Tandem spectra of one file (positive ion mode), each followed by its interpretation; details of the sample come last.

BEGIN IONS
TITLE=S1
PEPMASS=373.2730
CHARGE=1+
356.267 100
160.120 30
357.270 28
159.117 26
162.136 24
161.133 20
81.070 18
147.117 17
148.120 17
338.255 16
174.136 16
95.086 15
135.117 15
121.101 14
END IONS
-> Tentative composition C24H37O3+. Some main peaks are unassigned, so the spectrum may be mixed. Eluted at 4.6 min.

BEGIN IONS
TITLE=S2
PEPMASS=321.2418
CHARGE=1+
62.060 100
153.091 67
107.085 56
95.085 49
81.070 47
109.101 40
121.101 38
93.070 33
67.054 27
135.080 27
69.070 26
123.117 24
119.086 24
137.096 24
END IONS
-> Composition C20H33O3+; not identified further. Eluted at 5.2 min.
Peak formulas, by exact mass: 67.054 C5H7+; 69.070 C5H9+; 81.070 C6H9+; 93.070 C7H9+; 95.085 C7H11+; 107.085 C8H11+; 109.101 C8H13+; 119.086 C9H11+; 121.101 C9H13+; 123.117 C9H15+ (loss of C11H18O3); 135.080 C9H11O+ (loss of C11H22O2); 137.096 C9H13O+ (loss of C11H20O2); 153.091 C9H13O2+ (loss of C11H20O)

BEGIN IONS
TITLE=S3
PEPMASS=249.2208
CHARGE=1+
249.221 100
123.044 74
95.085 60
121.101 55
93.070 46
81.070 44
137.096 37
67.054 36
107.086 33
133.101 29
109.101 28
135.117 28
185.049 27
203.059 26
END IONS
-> Composition C17H29O+; not identified further. Eluted at 4.4 min.
Peak formulas, by exact mass: 67.054 C5H7+ (loss of C12H22O); 81.070 C6H9+ (loss of C11H20O); 93.070 C7H9+ (loss of C10H20O); 95.085 C7H11+ (loss of C10H18O); 107.086 C8H11+ (loss of C9H18O); 109.101 C8H13+ (loss of C9H16O); 121.101 C9H13+ (loss of C8H16O); 133.101 C10H13+ (loss of C7H16O); 135.117 C10H15+ (loss of C7H14O); 137.096 C9H13O+ (loss of C8H16); 249.221 precursor

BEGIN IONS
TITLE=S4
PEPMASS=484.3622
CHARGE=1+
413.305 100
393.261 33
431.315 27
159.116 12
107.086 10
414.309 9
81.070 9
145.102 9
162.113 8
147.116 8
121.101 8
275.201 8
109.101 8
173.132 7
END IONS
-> C27H50NO6+; most likely C27H46O6 as [M+NH4]+. No structure assigned. Eluted at 5.3 min.
Peak formulas, by exact mass: 81.070 C6H9+; 107.086 C8H11+; 109.101 C8H13+; 121.101 C9H13+; 145.102 C11H13+; 147.116 C11H15+; 159.116 C12H15+; 162.113 C7H16NO3+; 173.132 C13H17+; 413.305 C27H41O3+ (loss of H9NO3); 431.315 C27H43O4+ (loss of 2 H2O + NH3)
Candidates for C27H46O6 [M+NH4]+, with the chance of each: CC(CCC(O)C(C)C(=O)O)C1CCC2C3C(O)CC4CC(O)CCC4(C)C3CC(O)C12C, p=0.17; CC(CCCC(C)(O)C(=O)O)C1CCC2C3C(O)CC4CC(O)CCC4(C)C3CC(O)C12C, p=0.09; CC(CCCC(C)C1CCC2C3C(O)CC4CC(O)C(O)CC4(C)C3CC(O)C12C)C(=O)O, p=0.05; CC(CC(O)CC(C)C1CCC2C3C(O)CC4CC(O)CCC4(C)C3CC(O)C12C)C(=O)O, p=0.04; CC(CCC(O)C(C)C(=O)O)C1C(O)CC2C3C(O)CC4CC(O)CCC4(C)C3CCC21C, p=0.03; something else, p=0.62

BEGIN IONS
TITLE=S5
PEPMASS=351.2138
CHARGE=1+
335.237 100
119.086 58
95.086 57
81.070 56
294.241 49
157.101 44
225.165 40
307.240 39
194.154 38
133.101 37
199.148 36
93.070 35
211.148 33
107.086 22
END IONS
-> Tentative composition C18H32NaO5+. This spectrum alone may not be enough to confirm it. Eluted at 5.4 min.
Peak formulas, by exact mass: 81.070 C6H9+; 93.070 C7H9+; 95.086 C7H11+; 107.086 C8H11+; 119.086 C9H11+; 133.101 C10H13+; 157.101 C12H13+ (loss of C6H19NaO5); 199.148 C15H19+ (loss of C3H13NaO5); 211.148 C16H19+ (loss of C2H13NaO5)

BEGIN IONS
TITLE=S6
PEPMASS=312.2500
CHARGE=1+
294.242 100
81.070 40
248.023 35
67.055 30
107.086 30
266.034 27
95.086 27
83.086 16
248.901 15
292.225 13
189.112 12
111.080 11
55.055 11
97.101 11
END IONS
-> Small ions: 107.086 C8H11+, 97.101 C7H13+, 95.086 C7H11+, 83.086 C6H11+, 81.070 C6H9+, 67.055 C5H7+, 55.055 C4H7+. Formula: undetermined. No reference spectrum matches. Eluted at 5.5 min.

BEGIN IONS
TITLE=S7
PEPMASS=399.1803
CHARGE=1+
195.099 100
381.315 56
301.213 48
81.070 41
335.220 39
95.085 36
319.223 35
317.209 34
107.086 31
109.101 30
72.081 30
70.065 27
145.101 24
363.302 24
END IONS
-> Mass differences fit SO3 to 319.223. Small ions: 145.101 C11H13+, 109.101 C8H13+, 107.086 C8H11+, 95.085 C7H11+, 81.070 C6H9+, 72.081 C4H10N+, 70.065 C4H8N+. Commonly read as 70.065 (proline immonium), though other structures fit. Formula: undetermined. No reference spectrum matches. Eluted at 4.6 min.

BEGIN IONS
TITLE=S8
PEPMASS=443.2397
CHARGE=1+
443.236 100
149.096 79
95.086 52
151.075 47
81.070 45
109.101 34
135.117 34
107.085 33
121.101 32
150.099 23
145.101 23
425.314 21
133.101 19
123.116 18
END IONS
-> Ranked ion formulas (unconfirmed): C19H40O9P+ 0.57. The first would be C19H39O9P as [M+H]+. If C19H40O9P+: assigned ions: 151.075 C9H11O2+, 149.096 C10H13O+, 145.101 C11H13+, 135.117 C10H15+, 133.101 C10H13+, 123.116 C9H15+, 121.101 C9H13+, 109.101 C8H13+, 107.085 C8H11+, 95.086 C7H11+, 81.070 C6H9+. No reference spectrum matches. Eluted at 5.1 min.

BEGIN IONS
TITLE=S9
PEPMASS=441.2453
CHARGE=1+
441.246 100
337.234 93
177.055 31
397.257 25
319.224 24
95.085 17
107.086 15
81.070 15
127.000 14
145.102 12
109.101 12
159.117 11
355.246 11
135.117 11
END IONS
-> C21H38NaO8+; most likely C21H38O8 as [M+Na]+. No structure assigned. Eluted at 4.5 min.
Peak formulas, by exact mass: 81.070 C6H9+; 95.085 C7H11+; 107.086 C8H11+; 109.101 C8H13+; 127.000 C3H4NaO4+; 135.117 C10H15+; 145.102 C11H13+; 159.117 C12H15+; 177.055 C10H9O3+; 319.224 C18H32NaO3+ (loss of C3H6O5); 337.234 C18H34NaO4+ (loss of C3H4O4); 355.246 C18H36NaO5+ (loss of C3H2O3); 397.257 C20H38NaO6+ (loss of CO2); 441.246 precursor

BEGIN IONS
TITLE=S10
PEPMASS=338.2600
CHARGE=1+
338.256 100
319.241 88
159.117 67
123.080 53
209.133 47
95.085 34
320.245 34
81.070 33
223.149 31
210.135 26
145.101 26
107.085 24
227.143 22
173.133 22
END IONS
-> Small ions: 173.133 C13H17+, 159.117 C12H15+, 145.101 C11H13+, 123.080 C8H11O+, 107.085 C8H11+, 95.085 C7H11+, 81.070 C6H9+. Formula: undetermined. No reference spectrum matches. Eluted at 4.6 min.

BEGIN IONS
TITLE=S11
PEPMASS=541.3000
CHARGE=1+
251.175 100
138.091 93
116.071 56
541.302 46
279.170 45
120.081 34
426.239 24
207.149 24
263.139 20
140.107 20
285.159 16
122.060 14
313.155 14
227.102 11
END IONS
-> C29H41N4O6+; most likely C29H40N4O6 as [M+H]+. No structure assigned. Eluted at 4.7 min.
Peak formulas, by exact mass: 116.071 C5H10NO2+; 120.081 C8H10N+; 122.060 C7H8NO+; 138.091 C8H12NO+; 140.107 C8H14NO+; 207.149 C12H19N2O+; 227.102 C10H15N2O4+; 251.175 C14H23N2O2+; 263.139 C14H19N2O3+; 279.170 C15H23N2O3+; 285.159 C17H21N2O2+; 313.155 C18H21N2O3+; 426.239 C24H32N3O4+ (loss of C5H9NO2); 541.302 precursor

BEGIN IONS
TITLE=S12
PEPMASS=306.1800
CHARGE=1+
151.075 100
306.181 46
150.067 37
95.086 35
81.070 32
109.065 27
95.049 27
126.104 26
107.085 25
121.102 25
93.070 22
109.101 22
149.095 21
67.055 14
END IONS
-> Small ions: 121.102 C9H13+, 109.101 C8H13+, 109.065 C7H9O+, 107.085 C8H11+, 95.086 C7H11+, 95.049 C6H7O+, 93.070 C7H9+, 81.070 C6H9+, 67.055 C5H7+. Ranked ion formulas (unconfirmed): C16H24N3O3+ 0.09. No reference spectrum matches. Eluted at 5.3 min.

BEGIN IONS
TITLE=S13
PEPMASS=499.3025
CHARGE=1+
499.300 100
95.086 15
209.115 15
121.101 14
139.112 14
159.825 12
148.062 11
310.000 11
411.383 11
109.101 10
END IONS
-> Tentative composition C28H44NaO6+. This ion alone may not settle the call. Eluted at 5.1 min.
Peak formulas, by exact mass: 95.086 C7H11+; 109.101 C8H13+; 121.101 C9H13+; 139.112 C9H15O+; 209.115 C10H18NaO3+; 499.300 precursor

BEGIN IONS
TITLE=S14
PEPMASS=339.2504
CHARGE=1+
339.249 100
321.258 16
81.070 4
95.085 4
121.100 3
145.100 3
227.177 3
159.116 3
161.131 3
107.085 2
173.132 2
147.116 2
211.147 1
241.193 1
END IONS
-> Tentative composition C18H36NaO4+. This spectrum alone may not be enough to confirm it. Eluted at 5.1 min.
Peak formulas, by exact mass: 81.070 C6H9+; 95.085 C7H11+; 107.085 C8H11+; 121.100 C9H13+; 145.100 C11H13+ (loss of C7H23NaO4); 147.116 C11H15+ (loss of C7H21NaO4); 159.116 C12H15+ (loss of C6H21NaO4); 161.131 C12H17+ (loss of C6H19NaO4); 173.132 C13H17+ (loss of C5H19NaO4); 339.249 precursor
Candidates for C18H36O4 [M+Na]+, with the chance of each: 9,10-Dihydroxystearic acid, CCCCCCCCC(O)C(O)CCCCCCCC(=O)O, p=0.11; something else, p=0.89

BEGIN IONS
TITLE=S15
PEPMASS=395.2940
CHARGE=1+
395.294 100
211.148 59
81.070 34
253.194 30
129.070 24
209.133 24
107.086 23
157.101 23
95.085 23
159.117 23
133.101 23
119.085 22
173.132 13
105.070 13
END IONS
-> Small ions: 173.132 C13H17+, 159.117 C12H15+, 157.101 C12H13+, 133.101 C10H13+, 129.070 C10H9+, 119.085 C9H11+, 107.086 C8H11+, 105.070 C8H9+, 95.085 C7H11+, 81.070 C6H9+. Formula: undetermined. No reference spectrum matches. Eluted at 4.8 min.

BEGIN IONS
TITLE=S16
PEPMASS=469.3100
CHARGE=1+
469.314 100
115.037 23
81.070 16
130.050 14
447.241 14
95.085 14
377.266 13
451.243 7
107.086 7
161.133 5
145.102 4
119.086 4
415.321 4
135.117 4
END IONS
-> Small ions: 161.133 C12H17+, 145.102 C11H13+, 135.117 C10H15+, 130.050 C5H8NO3+, 119.086 C9H11+, 107.086 C8H11+, 95.085 C7H11+, 81.070 C6H9+. Formula: undetermined. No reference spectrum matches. Eluted at 5.3 min.

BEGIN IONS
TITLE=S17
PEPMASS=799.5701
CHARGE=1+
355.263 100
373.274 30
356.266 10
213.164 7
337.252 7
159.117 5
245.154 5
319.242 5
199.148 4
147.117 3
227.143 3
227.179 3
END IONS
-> Tentative composition C48H79O9+. This ion alone may not settle the call. Eluted at 5.0 min.
Peak formulas, by exact mass: 159.117 C12H15+; 213.164 C16H21+; 245.154 C16H21O2+; 319.242 C24H31+; 337.252 C24H33O+; 355.263 C24H35O2+; 373.274 C24H37O3+

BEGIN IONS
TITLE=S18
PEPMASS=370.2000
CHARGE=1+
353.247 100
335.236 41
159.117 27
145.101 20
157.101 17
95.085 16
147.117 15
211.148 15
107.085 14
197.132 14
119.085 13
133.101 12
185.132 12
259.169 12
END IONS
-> Small ions: 159.117 C12H15+, 157.101 C12H13+, 147.117 C11H15+, 145.101 C11H13+, 133.101 C10H13+, 119.085 C9H11+, 107.085 C8H11+, 95.085 C7H11+. Formula: undetermined. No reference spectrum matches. Eluted at 4.9 min.

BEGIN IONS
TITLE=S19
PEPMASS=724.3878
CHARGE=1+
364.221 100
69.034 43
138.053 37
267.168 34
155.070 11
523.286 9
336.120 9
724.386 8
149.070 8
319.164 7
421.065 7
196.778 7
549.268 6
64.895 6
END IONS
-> C36H55N5NaO9+; most likely C36H55N5O9 as [M+Na]+. No structure assigned. This ion alone may not settle the call. Eluted at 5.4 min.
Peak formulas, by exact mass: 69.034 C4H5O+; 138.053 C5H9NNaO2+; 149.070 C8H9N2O+; 155.070 C8H11O3+; 267.168 C12H24N2NaO3+; 364.221 C17H31N3NaO4+; 549.268 C28H38N4NaO6+ (loss of C8H17NO3); 724.386 precursor

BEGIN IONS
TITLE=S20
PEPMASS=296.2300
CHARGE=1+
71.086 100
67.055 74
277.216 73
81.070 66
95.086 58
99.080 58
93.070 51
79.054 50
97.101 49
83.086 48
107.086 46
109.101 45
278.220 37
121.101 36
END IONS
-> Composition C18H31O3+; not identified further. The selected precursor is its M+1 isotope peak. Eluted at 4.8 min.

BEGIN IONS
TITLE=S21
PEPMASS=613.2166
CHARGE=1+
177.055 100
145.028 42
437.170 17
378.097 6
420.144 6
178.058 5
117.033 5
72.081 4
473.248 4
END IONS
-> Tentative composition C34H33N2O9+. Eluted at 4.7 min.
Peak formulas, by exact mass: 117.033 C8H5O+; 145.028 C9H5O2+; 177.055 C10H9O3+; 378.097 C21H16NO6+; 420.144 C24H22NO6+ (loss of C10H11NO3); 437.170 C24H25N2O6+ (loss of C10H8O3)

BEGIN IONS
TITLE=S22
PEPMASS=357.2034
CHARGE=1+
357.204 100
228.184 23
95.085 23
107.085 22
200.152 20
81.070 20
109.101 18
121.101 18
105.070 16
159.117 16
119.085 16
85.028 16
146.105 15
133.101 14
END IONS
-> C20H30NaO4+; most likely C20H30O4 as [M+Na]+. No structure assigned. Eluted at 5.5 min.
Peak formulas, by exact mass: 81.070 C6H9+; 85.028 C4H5O2+; 95.085 C7H11+; 105.070 C8H9+; 107.085 C8H11+; 109.101 C8H13+; 119.085 C9H11+; 121.101 C9H13+; 133.101 C10H13+; 159.117 C12H15+ (loss of C8H15NaO4); 357.204 precursor

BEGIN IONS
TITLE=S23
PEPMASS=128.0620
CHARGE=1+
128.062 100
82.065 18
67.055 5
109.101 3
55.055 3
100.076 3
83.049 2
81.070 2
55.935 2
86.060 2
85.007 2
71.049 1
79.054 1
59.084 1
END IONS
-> Formula: undetermined. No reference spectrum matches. Eluted at 4.7 min.

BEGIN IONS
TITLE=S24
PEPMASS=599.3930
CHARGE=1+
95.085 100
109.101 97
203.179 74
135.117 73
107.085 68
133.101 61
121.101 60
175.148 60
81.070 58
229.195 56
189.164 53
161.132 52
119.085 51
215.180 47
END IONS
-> Tentatively soyasapogenol B 3-O-beta-glucuronide, CC1(C)CC(O)C2(C)CCC3(C)C(=CCC4C5(C)CCC(OC6OC(C(=O)O)C(O)C(O)C6O)C(C)(CO)C5CCC43C)C2C1 or a related isomer (C36H58O9, [M+H-2H2O]+). Eluted at 5.1 min.
Peak formulas, by exact mass: 81.070 C6H9+; 95.085 C7H11+; 107.085 C8H11+; 109.101 C8H13+; 119.085 C9H11+; 121.101 C9H13+; 133.101 C10H13+; 135.117 C10H15+; 161.132 C12H17+; 175.148 C13H19+; 189.164 C14H21+; 203.179 C15H23+; 215.180 C16H23+; 229.195 C17H25+
Candidates for C36H58O9 [M+H-2H2O]+, with the chance of each: soyasapogenol B 3-O-beta-glucuronide, CC1(C)CC(O)C2(C)CCC3(C)C(=CCC4C5(C)CCC(OC6OC(C(=O)O)C(O)C(O)C6O)C(C)(CO)C5CCC43C)C2C1, p=0.24; something else, p=0.76

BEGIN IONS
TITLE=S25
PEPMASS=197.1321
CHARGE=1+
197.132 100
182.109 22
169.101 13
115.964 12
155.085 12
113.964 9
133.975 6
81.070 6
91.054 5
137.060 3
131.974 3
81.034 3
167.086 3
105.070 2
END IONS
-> Tentative composition C15H17+. Eluted at 4.6 min.
Peak formulas, by exact mass: 81.070 C6H9+ (loss of C9H8); 91.054 C7H7+ (loss of C8H10); 105.070 C8H9+ (loss of C7H8); 155.085 C12H11+ (loss of C3H6); 167.086 C13H11+ (loss of C2H6); 169.101 C13H13+ (loss of C2H4); 182.109 C14H14+•; 197.132 precursor

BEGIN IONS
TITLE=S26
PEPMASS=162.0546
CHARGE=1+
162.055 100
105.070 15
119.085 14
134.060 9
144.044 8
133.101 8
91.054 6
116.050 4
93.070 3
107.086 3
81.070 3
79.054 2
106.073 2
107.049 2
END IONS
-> C9H8NO2+; most likely C9H7NO2 as [M+H]+. No structure assigned. Eluted at 4.9 min.

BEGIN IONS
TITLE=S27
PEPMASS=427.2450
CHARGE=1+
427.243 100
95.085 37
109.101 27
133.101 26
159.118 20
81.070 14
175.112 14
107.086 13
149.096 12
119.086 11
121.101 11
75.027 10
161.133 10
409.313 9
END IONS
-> Tentative composition C24H36NaO5+. Eluted at 5.2 min.
Peak formulas, by exact mass: 81.070 C6H9+; 95.085 C7H11+; 107.086 C8H11+; 109.101 C8H13+; 119.086 C9H11+; 121.101 C9H13+; 133.101 C10H13+; 149.096 C10H13O+; 159.118 C12H15+; 161.133 C12H17+; 175.112 C12H15O+; 427.243 precursor

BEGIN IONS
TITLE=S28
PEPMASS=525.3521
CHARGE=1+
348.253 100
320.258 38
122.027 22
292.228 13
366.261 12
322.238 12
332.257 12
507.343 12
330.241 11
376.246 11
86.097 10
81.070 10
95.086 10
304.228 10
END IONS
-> Mass differences fit H2O to 507.343. Ranked ion formulas (unconfirmed): C28H49N2O7+ 0.87. The first would be C28H48N2O7 as [M+H]+. If C28H49N2O7+: fragments: 507.343 C28H47N2O6+, 348.253 C21H34NO3+, 332.257 C21H34NO2+, 322.238 C19H32NO3+, 320.258 C20H34NO2+, 304.228 C19H30NO2+, 292.228 C18H30NO2+, 95.086 C7H11+, 86.097 C5H12N+, 81.070 C6H9+. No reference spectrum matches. Eluted at 4.9 min.

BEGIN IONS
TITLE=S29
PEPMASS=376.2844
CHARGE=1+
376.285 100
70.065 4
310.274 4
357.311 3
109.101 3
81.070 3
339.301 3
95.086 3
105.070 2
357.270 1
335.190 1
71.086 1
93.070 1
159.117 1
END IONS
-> Tentative composition C23H38NO3+. Eluted at 4.8 min.
Peak formulas, by exact mass: 70.065 C4H8N+; 71.086 C5H11+; 81.070 C6H9+; 93.070 C7H9+; 95.086 C7H11+; 105.070 C8H9+; 109.101 C8H13+; 159.117 C12H15+; 310.274 C19H36NO2+ (loss of C4H2O); 376.285 precursor

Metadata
Source: Homo sapiens
MS platform: Q Exactive
Preparation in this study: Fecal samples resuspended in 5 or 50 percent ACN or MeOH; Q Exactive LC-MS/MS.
Study design: A practice dataset for characterizing human fecal extracts. Feces were resuspended in different solvents (acetonitrile or methanol) at two concentrations (5 and 50), with solvent controls, blank injections, washes and a standard mix.
Material: feces
Extract: 5% methanol
Title: Fecal characterization test dataset
Keywords: feces
MassIVE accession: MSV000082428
